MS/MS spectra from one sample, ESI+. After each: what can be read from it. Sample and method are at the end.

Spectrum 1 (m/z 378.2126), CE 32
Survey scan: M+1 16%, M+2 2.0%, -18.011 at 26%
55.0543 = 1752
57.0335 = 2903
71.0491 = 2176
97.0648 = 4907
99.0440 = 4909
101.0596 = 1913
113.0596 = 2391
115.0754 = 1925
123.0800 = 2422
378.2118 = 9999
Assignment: C17H32NO8+; most likely C17H28O8 as [M+NH4]+. No structure assigned. A better scan would help confirm this. Confidence 0.75. Eluted at 12.3 min.
Peak assignments: 55.0543: C4H7+; 57.0335: C3H5O+; 71.0491: C4H7O+; 97.0648: C6H9O+; 99.0440: C5H7O2+; 101.0596: C5H9O2+; 113.0596: C6H9O2+; 115.0754: C6H11O2+; 378.2118: precursor

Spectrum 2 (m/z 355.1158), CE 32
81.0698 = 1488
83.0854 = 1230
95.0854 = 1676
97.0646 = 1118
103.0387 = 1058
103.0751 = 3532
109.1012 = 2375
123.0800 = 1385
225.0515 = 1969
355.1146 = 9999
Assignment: C15H24KO7+; most likely C15H24O7 as [M+K]+. No structure assigned. This ion alone may not settle the call. Confidence 0.83. The spectrum may be mixed. Eluted at 12.3 min.
Peak assignments: 81.0698: C6H9+; 83.0854: C6H11+; 95.0854: C7H11+; 97.0646: C6H9O+; 103.0387: C4H7O3+; 103.0751: C5H11O2+; 109.1012: C8H13+; 225.0515: C9H14KO4+; 355.1146: precursor

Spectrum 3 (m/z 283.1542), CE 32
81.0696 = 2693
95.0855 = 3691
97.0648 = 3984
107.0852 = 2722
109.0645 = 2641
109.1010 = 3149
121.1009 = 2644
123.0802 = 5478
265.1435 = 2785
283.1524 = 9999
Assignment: C15H23O5+; most likely C15H22O5 as [M+H]+. No structure assigned. Confidence 0.78. The spectrum may be mixed. Eluted at 12.4 min.
Peak assignments: 81.0696: C6H9+; 95.0855: C7H11+; 97.0648: C6H9O+; 107.0852: C8H11+; 109.0645: C7H9O+; 109.1010: C8H13+; 265.1435: C15H21O4+ (loss of H2O); 283.1524: precursor

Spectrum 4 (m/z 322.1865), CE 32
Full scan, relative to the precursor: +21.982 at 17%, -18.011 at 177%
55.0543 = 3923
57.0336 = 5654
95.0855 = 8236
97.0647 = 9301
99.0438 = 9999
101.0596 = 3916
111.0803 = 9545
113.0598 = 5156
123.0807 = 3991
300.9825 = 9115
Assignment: C14H28NO7+; most likely C14H24O7 as [M+NH4]+. No structure assigned. Confidence 0.73. Eluted at 12.4 min.
Peak assignments: 55.0543: C4H7+; 57.0336: C3H5O+; 95.0855: C7H11+; 97.0647: C6H9O+; 99.0438: C5H7O2+; 101.0596: C5H9O2+; 111.0803: C7H11O+; 113.0598: C6H9O2+

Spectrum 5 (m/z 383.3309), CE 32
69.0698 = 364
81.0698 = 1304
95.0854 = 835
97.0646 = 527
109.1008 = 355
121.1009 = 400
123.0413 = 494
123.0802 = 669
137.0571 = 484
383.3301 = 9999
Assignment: Tentative composition C27H43O+. Confidence 0.72. The spectrum may be mixed. Eluted at 12.4 min.
Ranked candidates for C27H42O [M+H]+: CC(C)CCCC(C)C1CCC2C3=CC=C4CC(=O)CCC4(C)C3CCC21C: 0.43; 3,5-cholestadien-7-one, CC(C)CCCC(C)C1CCC2C3C(=O)C=C4C=CCCC4(C)C3CCC12C: 0.08; CC(C)CCCC(C)C1CCC2C3CC(=O)C4=CC=CCC4(C)C3CCC12C: 0.06; CC(C)CCCC(C)C1CCC2C3C(C=O)=C4C=CCCC4(C)C3CCC12C: 0.03; other: 0.40
Peak assignments: 69.0698: C5H9+; 81.0698: C6H9+; 95.0854: C7H11+; 97.0646: C6H9O+; 109.1008: C8H13+; 383.3301: precursor

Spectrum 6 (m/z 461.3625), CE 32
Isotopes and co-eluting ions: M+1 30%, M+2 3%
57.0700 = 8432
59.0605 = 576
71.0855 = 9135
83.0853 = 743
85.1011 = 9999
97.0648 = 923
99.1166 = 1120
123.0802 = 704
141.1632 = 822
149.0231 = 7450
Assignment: Tentatively CC(C)CCCCCCCCOC(=O)c1ccccc1C(=O)OCCCCCCCC(C)C or a related isomer (C29H48O4, [M+H]+). Confidence 0.51. Eluted at 12.4 min.
Ranked candidates for C29H48O4 [M+H]+: CC(C)CCCCCCCCOC(=O)c1ccccc1C(=O)OCCCCCCCC(C)C: 0.09; 1-O-decyl 2-O-undecyl benzene-1,2-dicarboxylate, CCCCCCCCCCCOC(=O)c1ccccc1C(=O)OCCCCCCCCCC: 0.08; CC(C)CCCCCCCCCCOC(=O)c1ccccc1C(=O)OCCCCCC(C)C: 0.05; 1-O-decyl 2-O-(9-methyldecyl) benzene-1,2-dicarboxylate, CCCCCCCCCCOC(=O)c1ccccc1C(=O)OCCCCCCCCC(C)C: 0.04; 2-O-(8-methylnonyl) 1-O-undecyl benzene-1,2-dicarboxylate, CCCCCCCCCCCOC(=O)c1ccccc1C(=O)OCCCCCCCC(C)C: 0.03; other: 0.71
Peak assignments: 57.0700: C4H9+; 71.0855: C5H11+; 83.0853: C6H11+; 85.1011: C6H13+; 97.0648: C6H9O+; 99.1166: C7H15+; 141.1632: C10H21+; 149.0231: C8H5O3+

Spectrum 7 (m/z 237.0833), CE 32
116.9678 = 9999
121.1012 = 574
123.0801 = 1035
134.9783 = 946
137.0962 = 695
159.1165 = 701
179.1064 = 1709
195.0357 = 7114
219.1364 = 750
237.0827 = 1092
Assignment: Reads as calcium adduct ion (CaC8H21O3S+). A better scan would help confirm this. Confidence 0.91. The spectrum may be mixed. Eluted at 12.4 min.

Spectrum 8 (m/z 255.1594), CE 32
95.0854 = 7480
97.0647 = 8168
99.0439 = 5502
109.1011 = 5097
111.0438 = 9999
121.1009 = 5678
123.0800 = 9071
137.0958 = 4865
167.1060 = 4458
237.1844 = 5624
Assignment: C14H23O4+; most likely C14H22O4 as [M+H]+. No structure assigned. Confidence 0.77. The spectrum may be mixed. Eluted at 12.5 min.
Peak assignments: 95.0854: C7H11+; 97.0647: C6H9O+; 99.0439: C5H7O2+; 109.1011: C8H13+; 111.0438: C6H7O2+; 137.0958: C9H13O+; 167.1060: C10H15O2+ (loss of C4H8O2)

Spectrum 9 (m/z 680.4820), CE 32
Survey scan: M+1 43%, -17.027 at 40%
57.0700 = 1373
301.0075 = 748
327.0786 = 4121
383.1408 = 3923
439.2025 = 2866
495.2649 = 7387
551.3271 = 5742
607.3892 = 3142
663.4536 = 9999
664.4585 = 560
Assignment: Tentatively Tris(2,4-di-tert-butylphenyl)phosphate, CC(C)(C)c1ccc(OP(=O)(Oc2ccc(C(C)(C)C)cc2C(C)(C)C)Oc2ccc(C(C)(C)C)cc2C(C)(C)C)c(C(C)(C)C)c1 (C42H63O4P, [M+NH4]+). Likely class: Organic phosphoric acids and derivatives. Confidence 0.58. Eluted at 12.5 min.
Ranked candidates for C42H63O4P [M+NH4]+: Tris(2,4-di-tert-butylphenyl)phosphate, CC(C)(C)c1ccc(OP(=O)(Oc2ccc(C(C)(C)C)cc2C(C)(C)C)Oc2ccc(C(C)(C)C)cc2C(C)(C)C)c(C(C)(C)C)c1: 0.58; other: 0.42
Peak assignments: 57.0700: C4H9+; 383.1408: C22H24O4P+; 439.2025: C26H32O4P+; 495.2649: C30H40O4P+; 551.3271: C34H48O4P+; 607.3892: C38H56O4P+ (loss of C4H11N); 663.4536: C42H64O4P+ (loss of NH3)

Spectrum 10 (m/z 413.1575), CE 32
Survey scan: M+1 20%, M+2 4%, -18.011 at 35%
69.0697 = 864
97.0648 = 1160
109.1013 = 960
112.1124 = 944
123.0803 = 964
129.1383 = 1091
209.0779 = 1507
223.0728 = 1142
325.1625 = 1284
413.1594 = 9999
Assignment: C18H30KO8+; most likely C18H30O8 as [M+K]+. No structure assigned. This ion alone may not settle the call. Confidence 0.90. Eluted at 12.5 min.
Peak assignments: 69.0697: C5H9+; 97.0648: C6H9O+; 109.1013: C8H13+; 223.0728: C10H16KO3+; 325.1625: C17H25O6+ (loss of CH5KO2); 413.1594: precursor

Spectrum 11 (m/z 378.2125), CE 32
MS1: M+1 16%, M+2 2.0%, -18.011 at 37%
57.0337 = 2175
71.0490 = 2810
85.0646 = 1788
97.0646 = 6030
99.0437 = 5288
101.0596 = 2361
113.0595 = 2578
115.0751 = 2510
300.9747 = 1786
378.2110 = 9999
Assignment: Tentative composition C17H32NO8+. Confidence 0.69. Eluted at 12.5 min.
Peak assignments: 57.0337: C3H5O+; 71.0490: C4H7O+; 85.0646: C5H9O+; 97.0646: C6H9O+; 99.0437: C5H7O2+; 101.0596: C5H9O2+; 113.0595: C6H9O2+; 115.0751: C6H11O2+; 378.2110: precursor

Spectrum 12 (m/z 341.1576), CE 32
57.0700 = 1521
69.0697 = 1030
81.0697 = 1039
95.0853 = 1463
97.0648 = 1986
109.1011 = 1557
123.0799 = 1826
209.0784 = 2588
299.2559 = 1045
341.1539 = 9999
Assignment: Tentative formulas, best first: C15H26NaO7+, score 0.47. Small ions: 109.1011 C8H13+, 95.0853 C7H11+, 81.0697 C6H9+, 69.0697 C5H9+, 57.0700 C4H9+. The spectrum may be mixed. Eluted at 12.5 min.

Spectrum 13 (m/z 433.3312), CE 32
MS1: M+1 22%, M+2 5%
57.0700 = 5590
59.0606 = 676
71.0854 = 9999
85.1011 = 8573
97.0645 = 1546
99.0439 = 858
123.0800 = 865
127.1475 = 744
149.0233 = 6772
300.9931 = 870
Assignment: C27H45O4+; most likely C27H44O4 as [M+H]+. No structure assigned. Likely class: Benzene and substituted derivatives. Confidence 0.88. Eluted at 12.5 min.
Ranked candidates for C27H44O4 [M+H]+: CC(C)CCCCCCCOC(=O)c1ccccc1C(=O)OCCCCCCC(C)C: 0.14; 2-O-decyl 1-O-nonyl benzene-1,2-dicarboxylate, CCCCCCCCCCOC(=O)c1ccccc1C(=O)OCCCCCCCCC: 0.09; other: 0.77
Peak assignments: 57.0700: C4H9+; 71.0854: C5H11+; 85.1011: C6H13+; 97.0645: C6H9O+; 99.0439: C5H7O2+; 127.1475: C9H19+; 149.0233: C8H5O3+

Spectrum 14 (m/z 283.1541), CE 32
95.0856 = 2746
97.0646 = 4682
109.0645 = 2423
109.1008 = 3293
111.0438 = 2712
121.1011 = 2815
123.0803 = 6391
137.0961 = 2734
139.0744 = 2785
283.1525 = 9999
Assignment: C15H23O5+; most likely C15H22O5 as [M+H]+. No structure assigned. Confidence 0.74. The spectrum may be mixed. Eluted at 12.5 min.
Ranked candidates for C15H22O5 [M+H]+: artemisinin, CC1CCC2C(C)C(=O)OC3OC4(C)CCC1C32OO4: 0.29; CC(C=CC1(O)C2(C)COC1(C)CC(O)C2)=CC(=O)O: 0.09; CC1CCC23OOC(C)(O2)C2OC3(C1)C(C)C(=O)C2C: 0.05; other: 0.57
Peak assignments: 95.0856: C7H11+; 97.0646: C6H9O+; 109.0645: C7H9O+; 109.1008: C8H13+; 111.0438: C6H7O2+; 137.0961: C9H13O+; 139.0744: C8H11O2+; 283.1525: precursor

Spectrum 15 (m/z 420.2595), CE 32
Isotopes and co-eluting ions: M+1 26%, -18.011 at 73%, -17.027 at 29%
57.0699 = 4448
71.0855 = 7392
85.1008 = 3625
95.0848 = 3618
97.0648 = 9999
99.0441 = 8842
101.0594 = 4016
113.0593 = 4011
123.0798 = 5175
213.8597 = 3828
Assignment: C20H38NO8+; most likely C20H34O8 as [M+NH4]+. No structure assigned. Confidence 0.79. Eluted at 12.5 min.
Peak assignments: 57.0699: C4H9+; 71.0855: C5H11+; 85.1008: C6H13+; 95.0848: C7H11+; 97.0648: C6H9O+; 99.0441: C5H7O2+; 101.0594: C5H9O2+; 113.0593: C6H9O2+

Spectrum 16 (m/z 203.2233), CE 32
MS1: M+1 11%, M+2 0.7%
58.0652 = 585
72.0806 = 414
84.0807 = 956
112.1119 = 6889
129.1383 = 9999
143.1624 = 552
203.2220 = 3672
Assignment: C10H27N4+; most likely C10H26N4 as [M+H]+. No structure assigned. Confidence 1.00. Eluted at 12.5 min.
Ranked candidates for C10H26N4 [M+H]+: Spermine, NCCCNCCCCNCCCN: 0.30; other: 0.70
Peak assignments: 58.0652: C3H8N+; 72.0806: C4H10N+; 84.0807: C5H10N+; 129.1383: C7H17N2+ (loss of C3H10N2); 203.2220: precursor

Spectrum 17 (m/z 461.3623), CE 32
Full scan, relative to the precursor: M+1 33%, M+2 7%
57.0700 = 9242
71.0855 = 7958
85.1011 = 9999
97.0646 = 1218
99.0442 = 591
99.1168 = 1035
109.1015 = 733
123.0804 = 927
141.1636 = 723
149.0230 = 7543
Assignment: Tentatively CC(C)CCCCCCCCOC(=O)c1ccccc1C(=O)OCCCCCCCC(C)C or a related isomer (C29H48O4, [M+H]+). Confidence 0.51. Eluted at 12.6 min.
Ranked candidates for C29H48O4 [M+H]+: CC(C)CCCCCCCCOC(=O)c1ccccc1C(=O)OCCCCCCCC(C)C: 0.09; 1-O-decyl 2-O-undecyl benzene-1,2-dicarboxylate, CCCCCCCCCCCOC(=O)c1ccccc1C(=O)OCCCCCCCCCC: 0.08; CC(C)CCCCCCCCCCOC(=O)c1ccccc1C(=O)OCCCCCC(C)C: 0.05; 1-O-decyl 2-O-(9-methyldecyl) benzene-1,2-dicarboxylate, CCCCCCCCCCOC(=O)c1ccccc1C(=O)OCCCCCCCCC(C)C: 0.04; 2-O-(8-methylnonyl) 1-O-undecyl benzene-1,2-dicarboxylate, CCCCCCCCCCCOC(=O)c1ccccc1C(=O)OCCCCCCCC(C)C: 0.03; other: 0.71
Peak assignments: 57.0700: C4H9+; 71.0855: C5H11+; 85.1011: C6H13+; 97.0646: C6H9O+; 99.0442: C5H7O2+; 99.1168: C7H15+; 109.1015: C8H13+; 141.1636: C10H21+; 149.0230: C8H5O3+

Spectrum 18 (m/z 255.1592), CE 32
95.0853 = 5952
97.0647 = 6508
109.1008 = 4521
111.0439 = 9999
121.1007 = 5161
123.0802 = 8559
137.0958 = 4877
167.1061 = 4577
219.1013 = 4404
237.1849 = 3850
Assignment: C14H23O4+; most likely C14H22O4 as [M+H]+. No structure assigned. Confidence 0.77. The spectrum may be mixed. Eluted at 12.6 min.
Peak assignments: 95.0853: C7H11+; 97.0647: C6H9O+; 109.1008: C8H13+; 111.0439: C6H7O2+; 137.0958: C9H13O+; 167.1061: C10H15O2+ (loss of C4H8O2)

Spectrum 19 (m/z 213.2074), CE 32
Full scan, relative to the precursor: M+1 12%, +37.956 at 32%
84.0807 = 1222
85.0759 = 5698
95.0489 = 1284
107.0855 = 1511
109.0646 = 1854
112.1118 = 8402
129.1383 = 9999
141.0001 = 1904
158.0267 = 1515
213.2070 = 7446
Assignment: Tentative composition C11H25N4+. Confidence 0.78. Eluted at 12.6 min.
Peak assignments: 84.0807: C5H10N+; 85.0759: C4H9N2+; 107.0855: C8H11+; 112.1118: C7H14N+; 129.1383: C7H17N2+ (loss of C4H8N2); 213.2070: precursor

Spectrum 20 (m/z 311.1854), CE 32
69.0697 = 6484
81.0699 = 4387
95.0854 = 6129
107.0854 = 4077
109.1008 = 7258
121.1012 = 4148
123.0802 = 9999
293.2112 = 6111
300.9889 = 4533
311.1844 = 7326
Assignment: Tentative composition C17H27O5+. A better scan would help confirm this. Confidence 0.83. The spectrum may be mixed. Eluted at 12.6 min.
Ranked candidates for C17H26O5 [M+H]+: Botrydial, CC(=O)OC1CC(C)C(C=O)C2(O)C1C(C)(C)CC2(C)C=O: 0.15; other: 0.85
Peak assignments: 69.0697: C5H9+; 81.0699: C6H9+; 95.0854: C7H11+; 107.0854: C8H11+; 109.1008: C8H13+; 311.1844: precursor

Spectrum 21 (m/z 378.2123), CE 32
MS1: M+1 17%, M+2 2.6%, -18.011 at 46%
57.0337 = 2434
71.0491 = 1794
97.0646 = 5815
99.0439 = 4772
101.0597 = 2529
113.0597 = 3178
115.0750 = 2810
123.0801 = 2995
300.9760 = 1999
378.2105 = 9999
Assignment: C17H32NO8+; most likely C17H28O8 as [M+NH4]+. No structure assigned. Confidence 0.79. Eluted at 12.6 min.
Peak assignments: 57.0337: C3H5O+; 71.0491: C4H7O+; 97.0646: C6H9O+; 99.0439: C5H7O2+; 101.0597: C5H9O2+; 113.0597: C6H9O2+; 115.0750: C6H11O2+; 378.2105: precursor

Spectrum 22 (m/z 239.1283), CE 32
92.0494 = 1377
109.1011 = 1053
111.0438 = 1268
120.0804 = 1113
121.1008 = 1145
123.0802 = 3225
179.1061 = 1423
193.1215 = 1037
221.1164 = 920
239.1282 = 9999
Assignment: Losses from the precursor: CH2O2 to 193.1215, C2H4O2 to 179.1061. Small ions: 120.0804 C8H10N+, 109.1011 C8H13+, 92.0494 C6H6N+. Often a marker: 120.0804 (phenylalanine immonium); isomers are possible. The spectrum may be mixed. Eluted at 12.6 min.

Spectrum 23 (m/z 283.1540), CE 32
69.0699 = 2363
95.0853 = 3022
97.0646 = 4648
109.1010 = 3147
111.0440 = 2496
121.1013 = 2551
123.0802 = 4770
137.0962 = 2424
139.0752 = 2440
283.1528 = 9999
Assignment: C15H23O5+; most likely C15H22O5 as [M+H]+. No structure assigned. Confidence 0.75. The spectrum may be mixed. Eluted at 12.7 min.
Ranked candidates for C15H22O5 [M+H]+: artemisinin, CC1CCC2C(C)C(=O)OC3OC4(C)CCC1C32OO4: 0.29; CC(C=CC1(O)C2(C)COC1(C)CC(O)C2)=CC(=O)O: 0.09; CC1CCC23OOC(C)(O2)C2OC3(C1)C(C)C(=O)C2C: 0.05; other: 0.57
Peak assignments: 69.0699: C5H9+; 95.0853: C7H11+; 97.0646: C6H9O+; 109.1010: C8H13+; 111.0440: C6H7O2+; 137.0962: C9H13O+; 139.0752: C8H11O2+; 283.1528: precursor

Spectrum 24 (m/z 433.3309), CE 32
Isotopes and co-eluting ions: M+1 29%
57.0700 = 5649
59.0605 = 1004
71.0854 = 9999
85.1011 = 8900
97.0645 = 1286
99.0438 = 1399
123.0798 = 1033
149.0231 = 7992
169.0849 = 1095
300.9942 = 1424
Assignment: Tentatively CCCCCCCCCCOC(=O)c1ccccc1C(=O)OCCC(C)CC(C)(C)C or a related isomer (C27H44O4, [M+H]+). Confidence 0.52. Eluted at 12.7 min.
Peak assignments: 57.0700: C4H9+; 71.0854: C5H11+; 85.1011: C6H13+; 97.0645: C6H9O+; 99.0438: C5H7O2+; 149.0231: C8H5O3+; 169.0849: C9H13O3+

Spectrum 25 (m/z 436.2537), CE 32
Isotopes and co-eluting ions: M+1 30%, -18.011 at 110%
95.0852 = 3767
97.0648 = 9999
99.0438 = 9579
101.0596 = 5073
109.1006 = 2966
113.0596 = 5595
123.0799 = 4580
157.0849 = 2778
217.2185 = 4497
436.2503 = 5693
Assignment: C20H38NO9+; most likely C20H34O9 as [M+NH4]+. No structure assigned. A better scan would help confirm this. Confidence 0.73. Eluted at 12.7 min.
Peak assignments: 95.0852: C7H11+; 97.0648: C6H9O+; 99.0438: C5H7O2+; 101.0596: C5H9O2+; 109.1006: C8H13+; 113.0596: C6H9O2+; 157.0849: C8H13O3+; 436.2503: precursor

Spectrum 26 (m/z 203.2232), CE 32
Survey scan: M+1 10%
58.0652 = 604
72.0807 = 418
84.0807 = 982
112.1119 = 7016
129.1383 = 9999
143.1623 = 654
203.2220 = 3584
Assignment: C10H27N4+; most likely C10H26N4 as [M+H]+. No structure assigned. Confidence 1.00. Eluted at 12.7 min.
Ranked candidates for C10H26N4 [M+H]+: Spermine, NCCCNCCCCNCCCN: 0.30; other: 0.70
Peak assignments: 58.0652: C3H8N+; 72.0807: C4H10N+; 84.0807: C5H10N+; 129.1383: C7H17N2+ (loss of C3H10N2); 203.2220: precursor

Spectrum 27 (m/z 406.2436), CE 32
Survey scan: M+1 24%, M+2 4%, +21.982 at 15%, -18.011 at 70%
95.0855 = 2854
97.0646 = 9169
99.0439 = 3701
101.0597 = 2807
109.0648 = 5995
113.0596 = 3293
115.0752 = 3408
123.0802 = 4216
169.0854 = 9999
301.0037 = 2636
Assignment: C19H36NO8+; most likely C19H32O8 as [M+NH4]+. No structure assigned. Confidence 0.83. Eluted at 12.7 min.
Peak assignments: 95.0855: C7H11+; 97.0646: C6H9O+; 99.0439: C5H7O2+; 101.0597: C5H9O2+; 109.0648: C7H9O+; 113.0596: C6H9O2+; 115.0752: C6H11O2+; 169.0854: C9H13O3+

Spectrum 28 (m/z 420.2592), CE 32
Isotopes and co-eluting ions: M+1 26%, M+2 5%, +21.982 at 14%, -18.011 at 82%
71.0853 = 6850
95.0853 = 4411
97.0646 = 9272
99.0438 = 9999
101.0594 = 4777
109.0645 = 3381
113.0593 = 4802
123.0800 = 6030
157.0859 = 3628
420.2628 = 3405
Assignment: Tentative composition C20H38NO8+. Confidence 0.87. Eluted at 12.7 min.
Peak assignments: 71.0853: C5H11+; 95.0853: C7H11+; 97.0646: C6H9O+; 99.0438: C5H7O2+; 101.0594: C5H9O2+; 109.0645: C7H9O+; 113.0593: C6H9O2+; 157.0859: C8H13O3+; 420.2628: precursor

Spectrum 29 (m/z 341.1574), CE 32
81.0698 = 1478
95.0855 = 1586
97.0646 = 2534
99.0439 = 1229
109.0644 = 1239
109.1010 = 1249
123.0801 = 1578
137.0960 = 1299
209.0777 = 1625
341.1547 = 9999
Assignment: C15H26NaO7+; most likely C15H26O7 as [M+Na]+. No structure assigned. A better scan would help confirm this. Confidence 0.72. The spectrum may be mixed. Eluted at 12.7 min.
Peak assignments: 81.0698: C6H9+; 95.0855: C7H11+; 97.0646: C6H9O+; 99.0439: C5H7O2+; 109.0644: C7H9O+; 109.1010: C8H13+; 137.0960: C9H13O+; 209.0777: C9H14NaO4+; 341.1547: precursor

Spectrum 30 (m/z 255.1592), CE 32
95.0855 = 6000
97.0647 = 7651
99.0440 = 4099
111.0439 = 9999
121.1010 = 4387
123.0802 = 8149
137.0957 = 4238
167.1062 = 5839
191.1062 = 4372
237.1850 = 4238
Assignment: C14H23O4+; most likely C14H22O4 as [M+H]+. No structure assigned. Confidence 0.77. The spectrum may be mixed. Eluted at 12.7 min.
Peak assignments: 95.0855: C7H11+; 97.0647: C6H9O+; 99.0440: C5H7O2+; 111.0439: C6H7O2+; 137.0957: C9H13O+; 167.1062: C10H15O2+ (loss of C4H8O2); 191.1062: C12H15O2+ (loss of C2H8O2)

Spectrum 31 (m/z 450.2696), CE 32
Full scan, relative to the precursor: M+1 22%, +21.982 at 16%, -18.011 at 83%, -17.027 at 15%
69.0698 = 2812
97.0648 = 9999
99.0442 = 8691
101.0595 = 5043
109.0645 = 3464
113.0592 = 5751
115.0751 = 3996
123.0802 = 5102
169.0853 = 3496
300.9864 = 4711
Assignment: C21H40NO9+; most likely C21H36O9 as [M+NH4]+. No structure assigned. Confidence 0.89. Eluted at 12.8 min.
Peak assignments: 69.0698: C5H9+; 97.0648: C6H9O+; 99.0442: C5H7O2+; 101.0595: C5H9O2+; 109.0645: C7H9O+; 113.0592: C6H9O2+; 115.0751: C6H11O2+; 169.0853: C9H13O3+

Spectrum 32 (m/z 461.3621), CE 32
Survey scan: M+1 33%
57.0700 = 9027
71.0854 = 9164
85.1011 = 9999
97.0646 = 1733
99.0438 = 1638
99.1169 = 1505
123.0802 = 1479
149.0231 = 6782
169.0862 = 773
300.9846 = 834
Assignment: Tentatively CC(C)CCCCCCCCOC(=O)c1ccccc1C(=O)OCCCCCCCC(C)C or a related isomer (C29H48O4, [M+H]+). Confidence 0.51. Eluted at 12.8 min.
Ranked candidates for C29H48O4 [M+H]+: CC(C)CCCCCCCCOC(=O)c1ccccc1C(=O)OCCCCCCCC(C)C: 0.09; 1-O-decyl 2-O-undecyl benzene-1,2-dicarboxylate, CCCCCCCCCCCOC(=O)c1ccccc1C(=O)OCCCCCCCCCC: 0.08; CC(C)CCCCCCCCCCOC(=O)c1ccccc1C(=O)OCCCCCC(C)C: 0.05; 1-O-decyl 2-O-(9-methyldecyl) benzene-1,2-dicarboxylate, CCCCCCCCCCOC(=O)c1ccccc1C(=O)OCCCCCCCCC(C)C: 0.04; 2-O-(8-methylnonyl) 1-O-undecyl benzene-1,2-dicarboxylate, CCCCCCCCCCCOC(=O)c1ccccc1C(=O)OCCCCCCCC(C)C: 0.03; other: 0.71
Peak assignments: 57.0700: C4H9+; 71.0854: C5H11+; 85.1011: C6H13+; 97.0646: C6H9O+; 99.0438: C5H7O2+; 99.1169: C7H15+; 149.0231: C8H5O3+; 169.0862: C9H13O3+

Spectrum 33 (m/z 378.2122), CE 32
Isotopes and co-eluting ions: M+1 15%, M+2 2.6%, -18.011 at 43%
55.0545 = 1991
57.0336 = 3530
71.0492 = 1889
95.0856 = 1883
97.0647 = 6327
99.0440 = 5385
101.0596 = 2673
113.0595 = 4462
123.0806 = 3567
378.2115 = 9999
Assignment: C17H32NO8+; most likely C17H28O8 as [M+NH4]+. No structure assigned. Confidence 0.80. Eluted at 12.8 min.
Peak assignments: 55.0545: C4H7+; 57.0336: C3H5O+; 71.0492: C4H7O+; 95.0856: C7H11+; 97.0647: C6H9O+; 99.0440: C5H7O2+; 101.0596: C5H9O2+; 113.0595: C6H9O2+; 378.2115: precursor

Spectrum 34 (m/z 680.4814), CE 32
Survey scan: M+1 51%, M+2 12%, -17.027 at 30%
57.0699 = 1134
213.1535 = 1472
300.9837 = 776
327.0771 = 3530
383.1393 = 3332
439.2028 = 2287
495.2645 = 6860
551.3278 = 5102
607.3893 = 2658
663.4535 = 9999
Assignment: Tentatively Tris(2,4-di-tert-butylphenyl)phosphate, CC(C)(C)c1ccc(OP(=O)(Oc2ccc(C(C)(C)C)cc2C(C)(C)C)Oc2ccc(C(C)(C)C)cc2C(C)(C)C)c(C(C)(C)C)c1 (C42H63O4P, [M+NH4]+). Confidence 0.54. Eluted at 12.8 min.
Ranked candidates for C42H63O4P [M+NH4]+: Tris(2,4-di-tert-butylphenyl)phosphate, CC(C)(C)c1ccc(OP(=O)(Oc2ccc(C(C)(C)C)cc2C(C)(C)C)Oc2ccc(C(C)(C)C)cc2C(C)(C)C)c(C(C)(C)C)c1: 0.54; other: 0.46
Peak assignments: 57.0699: C4H9+; 327.0771: C18H16O4P+; 383.1393: C22H24O4P+; 439.2028: C26H32O4P+; 495.2645: C30H40O4P+; 551.3278: C34H48O4P+; 607.3893: C38H56O4P+ (loss of C4H11N); 663.4535: C42H64O4P+ (loss of NH3)

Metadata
Sample origin: Mus musculus
Instrument: Thermo Q Exactive HF hybrid Orbitrap
Medium: standard chow diet
Material: liver
Data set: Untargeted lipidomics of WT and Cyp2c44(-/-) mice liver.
